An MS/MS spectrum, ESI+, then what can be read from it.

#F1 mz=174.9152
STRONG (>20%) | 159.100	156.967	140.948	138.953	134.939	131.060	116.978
Reads as inorganic or metal-containing ion. Estimated probability 0.65. Elutes at 0.7 min.

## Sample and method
Mass spectrometer: maXis
Run details: method: Bruker maXis qTOF, C18, positive ESI, data-dependent MS/MS; extract: methanol; run type: standard; material: 2-(2-Methoxy-phenyl)-5-oxo-tetrahydro-furan-3-carboyl-lupinine
Title: Pretwick Phytochemical Library (NIH)
